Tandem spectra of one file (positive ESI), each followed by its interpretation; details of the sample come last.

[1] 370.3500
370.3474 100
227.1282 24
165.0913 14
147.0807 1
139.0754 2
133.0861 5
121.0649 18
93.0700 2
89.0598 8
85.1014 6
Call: Small ions: 133.0861 C6H13O3+, 121.0649 C8H9O+, 93.0700 C7H9+, 89.0598 C4H9O2+, 85.1014 C6H13+. Often a marker: 133.0861 (polyethylene glycol unit), 89.0598 (polyethylene glycol unit); isomers are possible. No formula scored well. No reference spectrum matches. Observed at 643 s.

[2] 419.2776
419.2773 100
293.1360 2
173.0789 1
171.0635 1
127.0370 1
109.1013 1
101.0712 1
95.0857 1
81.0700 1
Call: Small ions: 109.1013 C8H13+, 101.0712 C4H9N2O+, 95.0857 C7H11+, 81.0700 C6H9+. No formula scored well. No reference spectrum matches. Observed at 644 s.

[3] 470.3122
168.1386 5 C10H18NO+
163.0757 50 C10H11O2+
151.1120 23 C10H15O+
137.0964 4 C9H13O+
136.1123 8
125.0963 5 C8H13O+
119.0857 100 C9H11+
105.0337 19 C7H5O+
93.0700 4 C7H9+
91.0544 11 C7H7+
Call: Best ion formula, uncertain: C25H44NO7+. This ion alone may not settle the call. Confidence 0.84. Observed at 645 s.

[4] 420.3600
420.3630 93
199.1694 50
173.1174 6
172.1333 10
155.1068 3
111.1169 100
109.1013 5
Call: Small ions: 173.1174 C9H17O3+, 172.1333 C9H18NO2+, 111.1169 C8H15+. Ranked ion formulas (unconfirmed): C25H46N3O2+ 0.21; C23H51NO3P+ 0.20. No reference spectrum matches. Observed at 647 s.

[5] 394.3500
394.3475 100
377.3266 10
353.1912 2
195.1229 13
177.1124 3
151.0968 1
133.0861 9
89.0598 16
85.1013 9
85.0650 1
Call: Small ions: 151.0968 C6H15O4+, 133.0861 C6H13O3+, 89.0598 C4H9O2+, 85.1013 C6H13+, 85.0650 C5H9O+. Often a marker: 133.0861 (polyethylene glycol unit), 89.0598 (polyethylene glycol unit); isomers are possible. No formula scored well. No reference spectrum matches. Observed at 649 s.

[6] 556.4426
539.4154 10 C28H59O9+ loss of NH3
371.2284 5 C16H35O9+ loss of C12H27N
257.2476 9 C16H33O2+
177.1124 20 C8H17O4+
133.0860 57 C6H13O3+
117.0911 6 C6H13O2+
97.1012 5 C7H13+
89.0598 100 C4H9O2+
87.0442 6 C4H7O2+
85.1014 17 C6H13+
Call: [M+NH4]+ of C28H58O9; a weak lead is Octaethylene glycol monododecyl ether, CCCCCCCCCCCCOCCOCCOCCOCCOCCOCCOCCOCCO or something close to it. Confidence 0.58. Observed at 651 s.
Candidates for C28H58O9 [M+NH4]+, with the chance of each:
  Octaethylene glycol monododecyl ether, CCCCCCCCCCCCOCCOCCOCCOCCOCCOCCOCCOCCO (0.58)
  not listed (0.42)

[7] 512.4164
495.3898 15 C26H55O8+ loss of NH3
327.2017 9 C14H31O8+ loss of C12H27N
257.2478 7 C16H33O2+
233.1264 11
177.1125 18 C8H17O4+
133.0861 56 C6H13O3+
117.0913 6 C6H13O2+
89.0599 100 C4H9O2+
87.0442 5 C4H7O2+
85.1014 16 C6H13+
Call: Likely Dodecylheptaglycol, CCCCCCCCCCCCOCCOCCOCCOCCOCCOCCOCCO or a close isomer (C26H54O8, [M+NH4]+). Confidence 0.70. Observed at 652 s.
Candidates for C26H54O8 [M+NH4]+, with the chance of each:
  Dodecylheptaglycol, CCCCCCCCCCCCOCCOCCOCCOCCOCCOCCOCCO (0.70)
  not listed (0.30)

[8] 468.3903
451.3635 18 C24H51O7+ loss of NH3
447.3475 4
283.1752 12 C12H27O7+ loss of C12H27N
257.2477 8 C16H33O2+
177.1124 17
133.0861 52
111.1170 3
97.1013 3
89.0598 100
85.1014 17 C6H13+
Call: Likely formula C24H50O7 ([M+NH4]+, ion C24H54NO7+). Likely class: Organooxygen compounds. Confidence 0.82. Observed at 653 s.
Candidates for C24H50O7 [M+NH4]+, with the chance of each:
  Hexaethylene glycol monododecyl ether, CCCCCCCCCCCCOCCOCCOCCOCCOCCOCCO (0.38)
  CCCCCCCCCCC(C)OCCOCCOCCOCCOCCOCCO (in silico) (0.05)
  not listed (0.57)

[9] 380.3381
363.3111 35 C20H43O5+ loss of NH3
257.2477 4
195.1229 34 C8H19O5+ loss of C12H27N
177.1123 10
156.1021 7 C8H14NO2+
151.0966 6 C6H15O4+
133.0860 44
107.0704 7 C4H11O3+
89.0598 100
85.1014 17 C6H13+
Call: Likely 3,6,9,12-Tetraoxatetracosan-1-ol, CCCCCCCCCCCCOCCOCCOCCOCCO or a close isomer (C20H42O5, [M+NH4]+). Confidence 0.83. Observed at 654 s.
Candidates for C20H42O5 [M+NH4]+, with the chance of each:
  3,6,9,12-Tetraoxatetracosan-1-ol, CCCCCCCCCCCCOCCOCCOCCOCCO (0.83)
  2-[2-[2-[2-(3-methylundecoxy)ethoxy]ethoxy]ethoxy]ethanol, CCCCCCCCC(C)CCOCCOCCOCCOCCO (0.06)
  not listed (0.11)

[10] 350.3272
333.3005 22 C19H41O4+ loss of NH3
309.2248 9
200.2009 3
151.0967 100 C6H15O4+ loss of C13H29N
133.1009 4
133.0861 23
107.0704 5 C4H11O3+
93.0700 5 C7H9+
89.0599 82
85.1014 39 C6H13+
Call: [M+NH4]+ of C19H40O4; a weak lead is 2-[2-(2-tridecoxyethoxy)ethoxy]ethanol, CCCCCCCCCCCCCOCCOCCOCCO or something close to it. Confidence 0.57. Observed at 654 s.
Candidates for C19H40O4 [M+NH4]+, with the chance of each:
  2-[2-(2-tridecoxyethoxy)ethoxy]ethanol, CCCCCCCCCCCCCOCCOCCOCCO (0.57)
  not listed (0.43)

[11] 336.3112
319.2828 20
151.0967 71 C6H15O4+ loss of C12H27N
133.0861 30
109.1013 7 C8H13+
97.1013 7 C7H13+
95.0856 10 C7H11+
89.0599 100
85.1014 18 C6H13+
83.0858 6 C6H11+
81.0701 9 C6H9+
Call: Likely Triethylene Glycol Monododecyl Ether, CCCCCCCCCCCCOCCOCCOCCO or a close isomer (C18H38O4, [M+NH4]+). Likely class: Organooxygen compounds. Confidence 0.71. Observed at 655 s.
Candidates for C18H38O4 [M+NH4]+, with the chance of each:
  Triethylene Glycol Monododecyl Ether, CCCCCCCCCCCCOCCOCCOCCO (0.71)
  2-[2-[2-(10-methylundecoxy)ethoxy]ethoxy]ethanol, CC(C)CCCCCCCCCOCCOCCOCCO (0.06)
  2-[2-[2-(3-methylundecoxy)ethoxy]ethoxy]ethanol, CCCCCCCCC(C)CCOCCOCCOCCO (0.05)
  2-[2-[2-(9-methylundecoxy)ethoxy]ethoxy]ethanol, CCC(C)CCCCCCCCOCCOCCOCCO (0.04)
  2-[2-[2-(5-methylundecoxy)ethoxy]ethoxy]ethanol, CCCCCCC(C)CCCCOCCOCCOCCO (0.03)
  not listed (0.11)

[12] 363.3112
322.2283 26
251.0470 47
195.1233 21 C8H19O5+ loss of C12H24
177.1123 6
151.0966 5 C6H15O4+
133.0861 38
107.0704 6 C4H11O3+
95.0858 5 C7H11+
89.0599 100
85.1014 16 C6H13+
Call: [M+H]+ of C20H42O5; a weak lead is 3,6,9,12-Tetraoxatetracosan-1-ol, CCCCCCCCCCCCOCCOCCOCCOCCO or something close to it. Confidence 0.67. Observed at 655 s.
Candidates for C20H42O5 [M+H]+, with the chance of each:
  3,6,9,12-Tetraoxatetracosan-1-ol, CCCCCCCCCCCCOCCOCCOCCOCCO (0.67)
  2-[2-[2-[2-(3-methylundecoxy)ethoxy]ethoxy]ethoxy]ethanol, CCCCCCCCC(C)CCOCCOCCOCCOCCO (0.04)
  not listed (0.29)

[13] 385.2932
367.3037 31
344.2119 11
199.1693 11 C12H23O2+ loss of C8H19NaO3
137.1326 8 C10H17+
123.1170 12 C9H15+
111.1170 100 C8H15+
109.1013 18 C8H13+
95.0856 22 C7H11+
83.0858 10 C6H11+
81.0702 21 C6H9+
Call: [M+Na]+ of C20H42O5; a weak lead is 3,6,9,12-Tetraoxatetracosan-1-ol, CCCCCCCCCCCCOCCOCCOCCOCCO or something close to it. This ion alone may not settle the call. Confidence 0.62. Observed at 656 s.

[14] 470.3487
153.1277 21 C10H17O+
151.1120 65 C10H15O+
135.1170 56 C10H15+
133.1014 54 C10H13+
121.1012 32 C9H13+
119.0857 100 C9H11+
107.0858 28 C8H11+
95.0856 31 C7H11+
93.0700 59 C7H9+
91.0544 22 C7H7+
Call: Best ion formula, uncertain: C26H48NO6+. Confidence 0.59. Observed at 657 s.

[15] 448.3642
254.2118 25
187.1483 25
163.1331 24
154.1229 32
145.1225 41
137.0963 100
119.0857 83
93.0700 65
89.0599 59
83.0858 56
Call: Ranked ion formulas (unconfirmed): C24H50NO6+ 0.81. If C24H50NO6+: fragment formulas: 187.1483 C14H19+, 163.1331 C8H19O3+, 154.1229 C9H16NO+, 145.1225 C8H17O2+, 137.0963 C9H13O+, 119.0857 C9H11+, 93.0700 C7H9+, 83.0858 C6H11+. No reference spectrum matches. Observed at 658 s.

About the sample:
Source given for the study: environmental samples
Instrument: Q Exactive
Run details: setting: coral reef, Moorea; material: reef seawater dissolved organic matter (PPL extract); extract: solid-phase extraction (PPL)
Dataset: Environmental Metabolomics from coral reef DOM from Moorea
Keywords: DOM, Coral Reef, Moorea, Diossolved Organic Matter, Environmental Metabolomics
